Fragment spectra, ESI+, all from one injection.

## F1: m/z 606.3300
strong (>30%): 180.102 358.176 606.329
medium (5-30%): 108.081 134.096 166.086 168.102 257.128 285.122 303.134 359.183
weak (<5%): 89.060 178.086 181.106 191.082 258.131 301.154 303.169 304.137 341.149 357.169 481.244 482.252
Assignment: Fragments with one fitting formula: 134.096 C9H12N+, 108.081 C7H10N+. No formula scored well. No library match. RT = 4.2 min

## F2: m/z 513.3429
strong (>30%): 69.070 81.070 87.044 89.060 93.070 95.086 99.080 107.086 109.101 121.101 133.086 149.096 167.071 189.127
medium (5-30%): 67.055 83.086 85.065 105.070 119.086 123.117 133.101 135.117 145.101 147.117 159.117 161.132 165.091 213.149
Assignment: Formula candidates: C28H49O8+ (100% of fragment height). If right, neutral C28H48O8, [M+H]+. Assuming C28H49O8+: main product ions: 213.149 C12H21O3+, 189.127 C13H17O+, 167.071 C9H11O3+, 165.091 C10H13O2+, 161.132 C12H17+, 159.117 C12H15+, 149.096 C10H13O+, 147.117 C11H15+, 145.101 C11H13+, 135.117 C10H15+, 123.117 C9H15+, 121.101 C9H13+, 119.086 C9H11+, 109.101 C8H13+, 107.086 C8H11+, 105.070 C8H9+, 99.080 C6H11O+, 95.086 C7H11+, 93.070 C7H9+, 87.044 C4H7O2+, 85.065 C5H9O+, 83.086 C6H11+, 81.070 C6H9+, 69.070 C5H9+, 67.055 C5H7+. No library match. RT = 4.3 min

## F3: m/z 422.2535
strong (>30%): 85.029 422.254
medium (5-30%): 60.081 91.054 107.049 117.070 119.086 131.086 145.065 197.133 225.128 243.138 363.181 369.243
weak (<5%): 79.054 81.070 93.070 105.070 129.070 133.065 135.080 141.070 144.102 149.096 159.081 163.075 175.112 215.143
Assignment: Best ion formula, uncertain: C23H36NO6+. RT = 4.7 min.
Fragment ions: 60.081 = C3H10N+; 81.070 = C6H9+; 85.029 = C4H5O2+; 91.054 = C7H7+; 93.070 = C7H9+; 105.070 = C8H9+; 107.049 = C7H7O+; 117.070 = C9H9+; 119.086 = C9H11+; 129.070 = C10H9+; 131.086 = C10H11+; 133.065 = C9H9O+; 135.080 = C9H11O+; 141.070 = C11H9+; 144.102 = C7H14NO2+; 145.065 = C10H9O+; 149.096 = C10H13O+; 159.081 = C11H11O+; 163.075 = C10H11O2+; 175.112 = C12H15O+; 197.133 = C15H17+; 215.143 = C15H19O+; 225.128 = C16H17O+; 243.138 = C16H19O2+; 363.181 = C20H27O6+ (loss of C3H9N); 422.254 = C23H36NO6+ (precursor)

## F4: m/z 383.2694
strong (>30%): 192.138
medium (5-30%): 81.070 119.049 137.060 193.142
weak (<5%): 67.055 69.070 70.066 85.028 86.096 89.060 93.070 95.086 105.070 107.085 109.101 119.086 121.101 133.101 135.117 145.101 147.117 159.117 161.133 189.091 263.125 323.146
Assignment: Possibly a dimer of the ion at 192.138. Formula candidates: C24H35N2O2+ (95% of fragment height). Assuming C24H35N2O2+: fragment formulas: 192.138 C12H18NO+, 137.060 C8H9O2+, 119.049 C8H7O+, 109.101 C8H13+, 95.086 C7H11+, 81.070 C6H9+. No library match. RT = 4.4 min

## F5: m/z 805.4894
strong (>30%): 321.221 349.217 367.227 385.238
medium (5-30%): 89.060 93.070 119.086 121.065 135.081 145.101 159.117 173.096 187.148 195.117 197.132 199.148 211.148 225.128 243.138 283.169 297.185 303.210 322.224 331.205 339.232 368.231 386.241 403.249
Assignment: Best ion formula, uncertain: C48H69O10+. This ion alone may not settle the call. RT = 4.5 min.
Fragment ions: 93.070 = C7H9+; 119.086 = C9H11+; 121.065 = C8H9O+; 135.081 = C9H11O+; 145.101 = C11H13+; 159.117 = C12H15+; 173.096 = C12H13O+; 187.148 = C14H19+; 195.117 = C15H15+; 197.132 = C15H17+; 199.148 = C15H19+; 211.148 = C16H19+; 225.128 = C16H17O+; 243.138 = C16H19O2+; 283.169 = C19H23O2+; 297.185 = C20H25O2+; 303.210 = C23H27+; 321.221 = C23H29O+; 331.205 = C24H27O+; 339.232 = C23H31O2+; 349.217 = C24H29O2+; 367.227 = C24H31O3+; 385.238 = C24H33O4+; 403.249 = C24H35O5+

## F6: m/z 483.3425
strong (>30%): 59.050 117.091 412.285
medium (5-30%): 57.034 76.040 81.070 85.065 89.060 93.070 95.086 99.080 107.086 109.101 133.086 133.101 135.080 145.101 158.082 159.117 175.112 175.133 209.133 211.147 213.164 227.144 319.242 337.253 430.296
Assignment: [M+NH4]+ of C26H43NO6; probably glycocholic acid, CC(CCC(=O)NCC(=O)O)C1CCC2C3C(O)CC4CC(O)CCC4(C)C3CC(O)C12C or a near isomer. RT = 4.5 min.
Structure candidates for C26H43NO6 [M+NH4]+, most likely first: glycocholic acid, CC(CCC(=O)NCC(=O)O)C1CCC2C3C(O)CC4CC(O)CCC4(C)C3CC(O)C12C (0.09); CC(CCC(=O)NCC(=O)O)C1CCC2C3(O)CCC4CC(O)CCC4(C)C3CC(O)C12C (0.05); something else (0.86)
Fragment ions: 57.034 = C3H5O+; 59.050 = C3H7O+; 76.040 = C2H6NO2+; 81.070 = C6H9+; 85.065 = C5H9O+; 93.070 = C7H9+; 95.086 = C7H11+; 99.080 = C6H11O+; 107.086 = C8H11+; 109.101 = C8H13+; 117.091 = C6H13O2+; 135.080 = C9H11O+; 145.101 = C11H13+; 158.082 = C7H12NO3+; 159.117 = C12H15+; 175.112 = C12H15O+; 175.133 = C9H19O3+; 209.133 = C16H17+; 213.164 = C16H21+; 319.242 = C24H31+; 337.253 = C24H33O+; 412.285 = C26H38NO3+ (loss of H9NO3); 430.296 = C26H40NO4+ (loss of 2 H2O + NH3)

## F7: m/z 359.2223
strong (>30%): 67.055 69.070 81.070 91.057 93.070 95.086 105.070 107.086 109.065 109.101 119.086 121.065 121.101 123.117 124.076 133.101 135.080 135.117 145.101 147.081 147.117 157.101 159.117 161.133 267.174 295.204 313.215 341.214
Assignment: Fragments with one fitting formula: 161.133 C12H17+, 159.117 C12H15+, 157.101 C12H13+, 147.117 C11H15+, 145.101 C11H13+, 135.117 C10H15+, 135.080 C9H11O+, 124.076 C7H10NO+, 123.117 C9H15+, 121.101 C9H13+, 121.065 C8H9O+, 119.086 C9H11+, 109.101 C8H13+, 109.065 C7H9O+, 107.086 C8H11+, 105.070 C8H9+, 95.086 C7H11+, 93.070 C7H9+, 81.070 C6H9+, 69.070 C5H9+, 67.055 C5H7+. No formula scored well. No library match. RT = 4.3 min

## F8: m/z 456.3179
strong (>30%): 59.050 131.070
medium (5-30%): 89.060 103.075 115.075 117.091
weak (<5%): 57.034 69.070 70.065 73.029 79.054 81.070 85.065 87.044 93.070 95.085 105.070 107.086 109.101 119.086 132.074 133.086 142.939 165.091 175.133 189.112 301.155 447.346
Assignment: Likely formula C21H42O9 ([M+NH4]+, ion C21H46NO9+). A better scan would help confirm this. RT = 4.3 min.
Structure candidates for C21H42O9 [M+NH4]+, most likely first: CC(O)COC(C)COC(C)COC(C)COC(C)COC(C)COCCC(=O)O (0.07); CC(O)COC(C)COC(C)COC(C)COC(C)COC(C)COC(C)C(=O)O (in silico) (0.05); something else (0.88)
Fragment ions: 59.050 = C3H7O+; 81.070 = C6H9+; 89.060 = C4H9O2+; 103.075 = C5H11O2+; 115.075 = C6H11O2+; 117.091 = C6H13O2+; 131.070 = C6H11O3+

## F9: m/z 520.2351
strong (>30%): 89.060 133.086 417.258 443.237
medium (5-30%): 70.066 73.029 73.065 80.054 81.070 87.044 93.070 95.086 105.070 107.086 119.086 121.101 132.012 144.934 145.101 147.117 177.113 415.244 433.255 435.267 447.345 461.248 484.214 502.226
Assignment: Neutral losses: H2O to 502.226, 2 H2O to 484.214. Fragments with one fitting formula: 147.117 C11H15+, 145.101 C11H13+, 121.101 C9H13+, 119.086 C9H11+, 107.086 C8H11+, 105.070 C8H9+, 95.086 C7H11+, 93.070 C7H9+, 89.060 C4H9O2+, 87.044 C4H7O2+, 81.070 C6H9+, 73.065 C4H9O+, 73.029 C3H5O2+, 70.066 C4H8N+. No formula scored well. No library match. RT = 4.3 min

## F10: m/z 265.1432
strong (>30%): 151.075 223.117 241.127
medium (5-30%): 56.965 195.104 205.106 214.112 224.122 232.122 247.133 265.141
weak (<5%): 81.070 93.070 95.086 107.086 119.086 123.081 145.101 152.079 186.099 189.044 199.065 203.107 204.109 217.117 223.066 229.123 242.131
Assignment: Tentatively Gamma-CEHC, Cc1c(O)cc2c(c1C)OC(C)(CCC(=O)O)CC2 or a related isomer (C15H20O4, [M+H]+). Much of the strong signal is not assigned to this ion. RT = 4.3 min

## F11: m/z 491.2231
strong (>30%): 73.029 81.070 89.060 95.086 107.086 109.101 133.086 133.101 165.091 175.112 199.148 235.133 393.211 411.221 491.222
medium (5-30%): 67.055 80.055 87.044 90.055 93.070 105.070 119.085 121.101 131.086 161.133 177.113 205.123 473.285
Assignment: Formula candidates: C21H35N2O11+ (92% of fragment height). Assuming C21H35N2O11+: fragments: 393.211 C18H33O9+, 235.133 C14H19O3+, 205.123 C13H17O2+, 199.148 C15H19+, 177.113 C8H17O4+, 175.112 C12H15O+, 165.091 C10H13O2+, 161.133 C12H17+, 131.086 C10H11+, 121.101 C9H13+, 119.085 C9H11+, 109.101 C8H13+, 107.086 C8H11+, 105.070 C8H9+, 95.086 C7H11+, 93.070 C7H9+, 90.055 C3H8NO2+, 89.060 C4H9O2+, 87.044 C4H7O2+, 81.070 C6H9+, 73.029 C3H5O2+, 67.055 C5H7+. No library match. RT = 4.5 min

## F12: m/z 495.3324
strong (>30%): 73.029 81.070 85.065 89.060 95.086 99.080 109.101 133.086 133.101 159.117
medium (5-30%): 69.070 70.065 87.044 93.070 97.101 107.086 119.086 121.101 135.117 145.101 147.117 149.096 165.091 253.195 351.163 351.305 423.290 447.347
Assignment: Fragments with one fitting formula: 159.117 C12H15+, 149.096 C10H13O+, 147.117 C11H15+, 145.101 C11H13+, 135.117 C10H15+, 121.101 C9H13+, 119.086 C9H11+, 109.101 C8H13+, 107.086 C8H11+, 99.080 C6H11O+, 97.101 C7H13+, 95.086 C7H11+, 93.070 C7H9+, 89.060 C4H9O2+, 87.044 C4H7O2+, 85.065 C5H9O+, 81.070 C6H9+, 73.029 C3H5O2+, 70.065 C4H8N+, 69.070 C5H9+. No formula scored well. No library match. RT = 4.5 min

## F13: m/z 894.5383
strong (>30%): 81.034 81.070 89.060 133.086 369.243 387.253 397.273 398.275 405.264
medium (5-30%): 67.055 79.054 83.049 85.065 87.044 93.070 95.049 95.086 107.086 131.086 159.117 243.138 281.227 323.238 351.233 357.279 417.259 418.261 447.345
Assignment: Fragments with one fitting formula: 159.117 C12H15+, 131.086 C10H11+, 107.086 C8H11+, 95.086 C7H11+, 95.049 C6H7O+, 93.070 C7H9+, 89.060 C4H9O2+, 87.044 C4H7O2+, 85.065 C5H9O+, 83.049 C5H7O+, 81.070 C6H9+, 81.034 C5H5O+, 79.054 C6H7+, 67.055 C5H7+. No formula scored well. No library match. RT = 4.7 min

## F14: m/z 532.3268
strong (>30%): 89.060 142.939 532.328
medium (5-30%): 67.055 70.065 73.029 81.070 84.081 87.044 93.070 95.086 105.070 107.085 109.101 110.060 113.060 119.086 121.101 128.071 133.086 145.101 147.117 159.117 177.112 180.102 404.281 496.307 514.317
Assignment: Best ion formula, uncertain: C30H46NO7+. RT = 4.3 min.
Fragment ions: 67.055 = C5H7+; 70.065 = C4H8N+; 73.029 = C3H5O2+; 81.070 = C6H9+; 84.081 = C5H10N+; 87.044 = C4H7O2+; 93.070 = C7H9+; 95.086 = C7H11+; 105.070 = C8H9+; 107.085 = C8H11+; 109.101 = C8H13+; 110.060 = C6H8NO+; 113.060 = C6H9O2+; 119.086 = C9H11+; 121.101 = C9H13+; 128.071 = C6H10NO2+; 145.101 = C11H13+; 147.117 = C11H15+; 159.117 = C12H15+; 180.102 = C10H14NO2+; 404.281 = C24H38NO4+; 496.307 = C30H42NO5+ (loss of 2 H2O); 514.317 = C30H44NO6+ (loss of H2O); 532.328 = C30H46NO7+ (precursor)

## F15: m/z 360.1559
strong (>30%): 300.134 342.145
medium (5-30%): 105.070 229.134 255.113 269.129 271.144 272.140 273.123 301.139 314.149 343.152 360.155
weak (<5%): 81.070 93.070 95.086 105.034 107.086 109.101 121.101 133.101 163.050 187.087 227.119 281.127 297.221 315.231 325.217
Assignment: Neutral losses: H2O to 342.145. Formula candidates: C18H22N3O5+ (93% of fragment height). If right, neutral C18H21N3O5, [M+H]+. Assuming C18H22N3O5+: assigned ions: 342.145 C18H20N3O4+, 314.149 C17H20N3O3+, 300.134 C16H18N3O3+, 273.123 C15H17N2O3+, 271.144 C16H19N2O2+, 269.129 C16H17N2O2+, 255.113 C15H15N2O2+, 229.134 C14H17N2O+, 163.050 C8H7N2O2+, 105.070 C8H9+, 95.086 C7H11+, 81.070 C6H9+. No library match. RT = 4.3 min

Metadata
Species: Homo sapiens
Instrument: Q Exactive
Study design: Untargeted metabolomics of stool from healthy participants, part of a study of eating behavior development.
Extract: ethanol-water (9:1)
Method: C18 RP-UHPLC, Q Exactive, positive mode
Material: stool
Clinical group: healthy
Data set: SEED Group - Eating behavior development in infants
Keywords: Metabolomics
